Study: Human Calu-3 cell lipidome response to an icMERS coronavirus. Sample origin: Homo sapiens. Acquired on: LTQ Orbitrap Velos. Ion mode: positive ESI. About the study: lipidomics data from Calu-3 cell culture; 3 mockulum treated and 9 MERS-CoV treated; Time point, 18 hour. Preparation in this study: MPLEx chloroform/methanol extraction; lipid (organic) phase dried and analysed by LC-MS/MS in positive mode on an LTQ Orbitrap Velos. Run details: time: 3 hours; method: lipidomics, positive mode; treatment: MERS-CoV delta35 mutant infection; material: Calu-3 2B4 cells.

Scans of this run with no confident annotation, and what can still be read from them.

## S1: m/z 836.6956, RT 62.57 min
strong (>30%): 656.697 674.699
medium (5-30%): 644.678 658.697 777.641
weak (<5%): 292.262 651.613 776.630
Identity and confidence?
Ion formula C50H94NO8+; adduct and structure open. This scan alone may not settle the call.

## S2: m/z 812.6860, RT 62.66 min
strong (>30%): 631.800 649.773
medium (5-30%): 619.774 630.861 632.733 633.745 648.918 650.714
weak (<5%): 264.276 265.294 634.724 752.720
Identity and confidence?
Ion formula probably C48H92NO8+. The selected precursor is its M+2 isotope peak.

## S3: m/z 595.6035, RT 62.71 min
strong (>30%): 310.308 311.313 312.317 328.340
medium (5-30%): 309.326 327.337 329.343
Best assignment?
Ion formula probably C38H77N2O2+. The selected precursor is its M+2 isotope peak.

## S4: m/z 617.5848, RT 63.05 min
strong (>30%): 93.069 [C7H9+] 95.085 [C7H11+] 97.064 [C6H9O+] 97.101 [C7H13+] 107.085 [C8H11+] 109.101 [C8H13+] 121.101 [C9H13+] 135.117 [C10H15+] 250.253 279.268 [C19H35O+] 307.299 [C21H39O+] 617.585 [C41H77O3+ precursor]
medium (5-30%): 91.054 [C7H7+] 111.117 [C8H15+] 119.085 [C9H11+] 123.117 [C9H15+] 137.132 [C10H17+] 149.132 [C11H17+] 163.148 [C12H19+] 262.253 264.268 335.330 [C23H43O+]
Which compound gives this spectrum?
Ion formula probably C41H77O3+. This scan alone may not settle the call. Confidence 0.69.

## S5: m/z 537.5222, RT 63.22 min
strong (>30%): 537.524 [C35H69O3+ precursor]
medium (5-30%): 95.085 [C7H11+] 97.101 [C7H13+] 99.117 [C7H15+] 109.101 [C8H13+] 111.116 [C8H15+] 113.132 [C8H17+] 123.117 [C9H15+] 137.132 [C10H17+] 239.237 [C16H31O+] 257.247 [C16H33O2+] 297.278 [C19H37O2+]
weak (<5%): 125.132 [C9H17+] 127.148 [C9H19+] 141.163 [C10H21+] 151.148 [C11H19+] 155.179 [C11H23+] 165.164 [C12H21+] 221.226 [C16H29+] 225.257 [C16H33+] 263.273 [C19H35+] 282.279
Which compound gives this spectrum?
Ion formula probably C35H69O3+. Another ion of the same compound would help confirm this. Confidence 0.58.

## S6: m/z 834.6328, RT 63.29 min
strong (>30%): 474.451 [C28H60NO4+]
medium (5-30%): 361.308 [C24H41O2+] 693.706 816.726
Annotation?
Ion formula C49H89NO7P+; adduct and structure open. Likely class: Glycerophospholipids. This scan alone may not settle the call. Confidence 0.91.

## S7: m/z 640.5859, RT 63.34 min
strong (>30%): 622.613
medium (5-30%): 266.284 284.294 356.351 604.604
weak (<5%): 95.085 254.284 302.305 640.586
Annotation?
Ion formula C39H78NO5+; adduct and structure open. Some main peaks are unassigned, so the spectrum may be mixed.

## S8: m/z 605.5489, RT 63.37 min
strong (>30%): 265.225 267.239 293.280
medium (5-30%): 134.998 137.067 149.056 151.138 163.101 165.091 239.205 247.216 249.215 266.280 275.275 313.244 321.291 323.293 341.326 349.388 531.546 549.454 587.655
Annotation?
Ion formula C39H73O4+; adduct and structure open. This scan alone may not settle the call.
